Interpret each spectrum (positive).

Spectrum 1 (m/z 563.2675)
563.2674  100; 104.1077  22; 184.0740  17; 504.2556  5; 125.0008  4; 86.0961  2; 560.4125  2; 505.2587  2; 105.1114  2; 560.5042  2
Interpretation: By mass alone: 104.1077 C5H14NO+, 86.0961 C5H12N+. Commonly read as 104.1077 (choline), though other structures fit. Formula: undetermined. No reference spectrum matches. Eluted at 472 s.

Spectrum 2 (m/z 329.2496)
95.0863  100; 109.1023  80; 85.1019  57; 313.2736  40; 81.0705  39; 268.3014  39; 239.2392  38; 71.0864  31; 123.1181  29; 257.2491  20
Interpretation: By mass alone: 95.0863 C7H11+, 85.1019 C6H13+, 81.0705 C6H9+, 71.0864 C5H11+. Formula: undetermined. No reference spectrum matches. Eluted at 475 s.

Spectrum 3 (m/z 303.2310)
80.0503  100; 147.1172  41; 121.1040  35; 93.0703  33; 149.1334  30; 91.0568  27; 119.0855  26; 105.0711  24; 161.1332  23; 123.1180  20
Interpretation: Ion formula probably C18H32NaO2+. Another ion of the same compound would help confirm this. Confidence 0.89. Eluted at 482 s.
Fragment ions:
- 93.0703 C7H9+
- 105.0711 C8H9+
- 119.0855 C9H11+
- 123.1180 C9H15+
- 147.1172 C11H15+
- 149.1334 C11H17+
- 161.1332 C12H17+

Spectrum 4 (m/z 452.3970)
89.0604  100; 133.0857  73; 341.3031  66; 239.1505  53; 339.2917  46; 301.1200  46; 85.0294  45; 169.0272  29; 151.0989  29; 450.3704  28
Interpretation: By mass alone: 89.0604 C4H9O2+, 85.0294 C4H5O2+. Commonly read as 89.0604 (polyethylene glycol unit), though other structures fit. Formula: undetermined. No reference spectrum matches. Eluted at 486 s.

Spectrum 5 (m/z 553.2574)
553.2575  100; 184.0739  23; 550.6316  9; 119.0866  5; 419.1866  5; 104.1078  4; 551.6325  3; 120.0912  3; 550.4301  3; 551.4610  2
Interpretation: By mass alone: 119.0866 C9H11+, 104.1078 C5H14NO+. Commonly read as 104.1078 (choline), though other structures fit. Formula: undetermined. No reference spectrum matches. Eluted at 489 s.

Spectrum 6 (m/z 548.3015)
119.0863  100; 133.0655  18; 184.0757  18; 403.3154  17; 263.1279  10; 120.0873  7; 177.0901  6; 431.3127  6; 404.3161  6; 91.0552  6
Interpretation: By mass alone: 119.0863 C9H11+, 91.0552 C7H7+. Formula: undetermined. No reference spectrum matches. Eluted at 490 s.

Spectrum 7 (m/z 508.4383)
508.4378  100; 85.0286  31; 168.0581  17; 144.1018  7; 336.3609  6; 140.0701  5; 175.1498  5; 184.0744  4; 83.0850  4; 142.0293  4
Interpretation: By mass alone: 85.0286 C4H5O2+, 83.0850 C6H11+. Formula: undetermined. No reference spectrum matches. Eluted at 491 s.

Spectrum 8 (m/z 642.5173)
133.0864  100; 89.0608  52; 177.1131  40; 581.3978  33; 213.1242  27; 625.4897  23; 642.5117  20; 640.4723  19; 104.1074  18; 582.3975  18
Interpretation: Ion C33H72NO10+, likely [M+NH4]+ of C33H68O10; structure open. Likely class: Organooxygen compounds. Confidence 0.82. Eluted at 501 s.
Structure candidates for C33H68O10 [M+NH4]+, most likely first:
- CCCCCCCCCCCCCCCOCCOCCOCCOCCOCCOCCOCCOCCOCCO, p=0.43
- CCCCCCCCCCCCCOCC(CC)OCCOCCOCCOCCOCCOCCOCCOCCO, p=0.08
- none of these, p=0.49
Fragment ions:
- 89.0608 C4H9O2+
- 133.0864 C6H13O3+
- 177.1131 C8H17O4+
- 625.4897 C33H69O10+ (NH3 lost)
- 642.5117 precursor

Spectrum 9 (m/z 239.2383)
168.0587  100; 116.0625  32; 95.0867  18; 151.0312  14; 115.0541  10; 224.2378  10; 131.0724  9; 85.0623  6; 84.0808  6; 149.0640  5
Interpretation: Formula: undetermined. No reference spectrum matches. Eluted at 503 s.

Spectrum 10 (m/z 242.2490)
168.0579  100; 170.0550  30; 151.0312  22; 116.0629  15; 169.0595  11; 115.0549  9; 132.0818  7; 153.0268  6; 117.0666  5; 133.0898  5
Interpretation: Formula: undetermined. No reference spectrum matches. Eluted at 504 s.

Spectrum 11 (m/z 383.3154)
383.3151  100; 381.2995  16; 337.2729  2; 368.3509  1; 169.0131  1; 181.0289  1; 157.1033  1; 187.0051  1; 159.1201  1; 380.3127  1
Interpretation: Losses from the precursor: C2H6O to 337.2729. Ranked ion formulas (unconfirmed): C23H43O4+, score 0.20. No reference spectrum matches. Eluted at 508 s.

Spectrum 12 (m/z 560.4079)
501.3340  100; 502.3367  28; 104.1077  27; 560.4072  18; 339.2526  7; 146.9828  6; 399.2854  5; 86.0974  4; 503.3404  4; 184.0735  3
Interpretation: Probably LPC O-20:0, C28H60NO6P, as [M+Na]+. Confidence 0.78. Eluted at 509 s.
Fragment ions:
- 86.0974 C5H12N+
- 104.1077 C5H14NO+
- 146.9828 C2H5NaO4P+
- 501.3340 C25H51NaO6P+ (C3H9N lost)
- 560.4072 precursor

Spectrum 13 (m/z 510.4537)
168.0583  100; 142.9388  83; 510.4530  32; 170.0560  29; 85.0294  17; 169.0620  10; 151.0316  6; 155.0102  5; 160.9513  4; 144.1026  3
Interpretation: By mass alone: 170.0560 C6H8N3O3+, 85.0294 C4H5O2+. Formula: undetermined. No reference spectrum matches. Eluted at 512 s.

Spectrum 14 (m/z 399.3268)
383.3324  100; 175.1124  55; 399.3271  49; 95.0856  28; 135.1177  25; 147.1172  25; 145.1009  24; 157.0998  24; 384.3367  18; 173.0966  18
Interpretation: Ion formula C27H43O2+; adduct and structure open. Confidence 0.99. Eluted at 521 s.
Fragment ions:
- 95.0856 C7H11+
- 135.1177 C10H15+
- 145.1009 C11H13+
- 147.1172 C11H15+
- 173.0966 C12H13O+
- 175.1124 C12H15O+
- 399.3271 precursor

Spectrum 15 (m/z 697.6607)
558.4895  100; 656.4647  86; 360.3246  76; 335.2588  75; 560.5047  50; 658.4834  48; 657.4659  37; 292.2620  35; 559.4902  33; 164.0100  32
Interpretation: Ion formula probably C44H86N2NaO2+. Another ion of the same compound would help confirm this. Much of the strong signal is not assigned to this ion. Eluted at 555 s.

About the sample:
Sample origin: Homo sapiens
MS platform: maXis
Material: saliva
Treatment: before tooth brushing
Time: time point 1
Extract: methanol
Dataset: SEED - Saliva Metabolomics
Repository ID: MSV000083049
